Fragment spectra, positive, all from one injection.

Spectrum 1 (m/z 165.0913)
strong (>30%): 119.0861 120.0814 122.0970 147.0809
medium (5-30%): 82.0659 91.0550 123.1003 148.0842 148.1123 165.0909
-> Mass differences fit H2O to 147.0809, CH2O2 to 119.0861. Small ions: 147.0809 C10H11O+, 120.0814 C8H10N+, 119.0861 C9H11+, 91.0550 C7H7+. Commonly read as 120.0814 (phenylalanine immonium), 91.0550 (benzyl or tropylium), though other structures fit. Retention 8.0 min.

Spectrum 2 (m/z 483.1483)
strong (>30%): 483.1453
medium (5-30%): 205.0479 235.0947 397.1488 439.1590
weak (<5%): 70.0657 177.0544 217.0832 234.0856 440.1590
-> Mass differences fit CO2 to 439.1590, C3H2O3 to 397.1488. Small ions: 70.0657 C4H8N+. Commonly read as 70.0657 (proline immonium), though other structures fit. Retention 8.0 min.

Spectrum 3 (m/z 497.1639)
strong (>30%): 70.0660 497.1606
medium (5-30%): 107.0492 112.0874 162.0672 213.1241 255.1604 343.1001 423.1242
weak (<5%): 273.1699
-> Small ions: 112.0874 C5H10N3+, 70.0660 C4H8N+. Commonly read as 70.0660 (proline immonium), though other structures fit. Retention 8.0 min.

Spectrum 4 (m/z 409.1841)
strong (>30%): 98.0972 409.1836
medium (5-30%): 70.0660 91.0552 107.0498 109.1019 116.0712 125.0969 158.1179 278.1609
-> Small ions: 158.1179 C8H16NO2+, 125.0969 C8H13O+, 116.0712 C5H10NO2+, 109.1019 C8H13+, 107.0498 C7H7O+, 98.0972 C6H12N+, 91.0552 C7H7+. Commonly read as 91.0552 (benzyl or tropylium), though other structures fit. Retention 8.1 min.

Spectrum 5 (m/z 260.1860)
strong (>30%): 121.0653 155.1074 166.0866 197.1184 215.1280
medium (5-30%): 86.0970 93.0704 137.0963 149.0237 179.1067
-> Mass differences fit C2H7N to 215.1280. Small ions: 155.1074 C9H15O2+, 86.0970 C5H12N+. Commonly read as 86.0970 (leucine or isoleucine immonium), though other structures fit. Retention 8.0 min.

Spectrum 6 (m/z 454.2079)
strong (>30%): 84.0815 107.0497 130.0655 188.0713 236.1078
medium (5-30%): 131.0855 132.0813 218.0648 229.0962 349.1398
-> Small ions: 132.0813 C9H10N+, 130.0655 C9H8N+, 107.0497 C7H7O+, 84.0815 C5H10N+. Commonly read as 130.0655 (indole methylene), 84.0815 (lysine or pipecolate immonium), though other structures fit. Retention 8.0 min.

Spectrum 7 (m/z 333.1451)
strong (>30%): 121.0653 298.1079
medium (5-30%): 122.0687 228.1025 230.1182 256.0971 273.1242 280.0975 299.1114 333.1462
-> Tentative composition C17H21N2O5+. Retention 8.0 min.
Annotated peaks: 333.1462 C17H21N2O5+ (precursor) | 280.0975 C17H14NO3+ | 273.1242 C15H17N2O3+ | 230.1182 C14H16NO2+ | 228.1025 C14H14NO2+ | 121.0653 C8H9O+

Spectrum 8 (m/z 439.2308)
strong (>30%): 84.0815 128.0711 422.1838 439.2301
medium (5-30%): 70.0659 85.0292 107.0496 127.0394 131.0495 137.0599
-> Tentative composition C18H35N2O10+. Another ion of the same compound would help confirm this. Retention 8.0 min.
Annotated peaks: 439.2301 C18H35N2O10+ (precursor) | 137.0599 C8H9O2+ | 131.0495 C9H7O+ | 128.0711 C6H10NO2+ | 127.0394 C6H7O3+ | 107.0496 C7H7O+ | 85.0292 C4H5O2+ | 84.0815 C5H10N+ | 70.0659 C4H8N+

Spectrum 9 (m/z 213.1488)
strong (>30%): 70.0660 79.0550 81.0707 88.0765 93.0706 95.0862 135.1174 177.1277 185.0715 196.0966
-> Mass differences fit 2 H2O to 177.1277. Small ions: 135.1174 C10H15+, 95.0862 C7H11+, 93.0706 C7H9+, 81.0707 C6H9+, 79.0550 C6H7+. Retention 8.1 min.

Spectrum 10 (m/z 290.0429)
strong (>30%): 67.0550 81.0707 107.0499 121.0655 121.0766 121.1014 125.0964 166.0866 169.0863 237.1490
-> [M+K]+ of C12H13NO5; best candidate, uncertain: n-carboxyacetyl-d-phenylalanine, O=C(O)CC(=O)NC(Cc1ccccc1)C(=O)O. Likely class: Carboxylic acids and derivatives. Another ion of the same compound would help confirm this. Retention 8.1 min.
Annotated peaks: 169.0863 C9H13O3+ | 166.0866 C9H12NO2+ | 121.1014 C9H13+ | 121.0655 C8H9O+ | 107.0499 C7H7O+ | 81.0707 C6H9+ | 67.0550 C5H7+

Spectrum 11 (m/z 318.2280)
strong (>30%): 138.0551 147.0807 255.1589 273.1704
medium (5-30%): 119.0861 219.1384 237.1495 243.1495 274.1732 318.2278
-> Mass differences fit C2H7N to 273.1704. Retention 8.0 min.

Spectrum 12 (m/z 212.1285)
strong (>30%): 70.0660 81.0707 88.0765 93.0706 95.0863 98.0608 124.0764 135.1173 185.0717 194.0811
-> Ion formula C11H18NO3+; adduct and structure open. Retention 8.0 min.
Annotated peaks: 135.1173 C10H15+ | 124.0764 C7H10NO+ | 98.0608 C5H8NO+ | 95.0863 C7H11+ | 93.0706 C7H9+ | 88.0765 C4H10NO+ | 81.0707 C6H9+ | 70.0660 C4H8N+

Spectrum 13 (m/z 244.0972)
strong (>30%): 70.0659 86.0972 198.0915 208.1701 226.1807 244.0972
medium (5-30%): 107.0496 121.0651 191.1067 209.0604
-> Tentative composition C14H14NO3+. Another ion of the same compound would help confirm this. Retention 8.0 min.

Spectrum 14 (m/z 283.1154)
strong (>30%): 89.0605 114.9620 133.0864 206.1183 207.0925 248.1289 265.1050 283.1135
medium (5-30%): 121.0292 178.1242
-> Mass differences fit H2O to 265.1050. Small ions: 133.0864 C6H13O3+, 89.0605 C4H9O2+. Commonly read as 133.0864 (polyethylene glycol unit), 89.0605 (polyethylene glycol unit), though other structures fit. Retention 8.1 min.

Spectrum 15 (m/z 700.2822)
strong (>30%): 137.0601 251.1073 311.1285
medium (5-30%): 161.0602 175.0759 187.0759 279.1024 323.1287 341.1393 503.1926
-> Tentatively COc1cc(C2Oc3c(OC)cc(C=CCOC4OC(CO)C(O)C(O)C4O)cc3C2CO)ccc1OC1OC(CO)C(O)C(O)C1O or a related isomer (C32H42O16, [M+NH4]+). Likely class: 2-arylbenzofuran flavonoids. Retention 8.1 min.
Annotated peaks: 503.1926 C26H31O10+ | 341.1393 C20H21O5+ | 323.1287 C20H19O4+ | 311.1285 C19H19O4+ | 279.1024 C18H15O3+ | 251.1073 C17H15O2+ | 187.0759 C12H11O2+ | 175.0759 C11H11O2+ | 161.0602 C10H9O2+ | 137.0601 C8H9O2+

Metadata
Species: Cyrtopodium glutiniferum
Instrument: Q Exactive Plus
Preparation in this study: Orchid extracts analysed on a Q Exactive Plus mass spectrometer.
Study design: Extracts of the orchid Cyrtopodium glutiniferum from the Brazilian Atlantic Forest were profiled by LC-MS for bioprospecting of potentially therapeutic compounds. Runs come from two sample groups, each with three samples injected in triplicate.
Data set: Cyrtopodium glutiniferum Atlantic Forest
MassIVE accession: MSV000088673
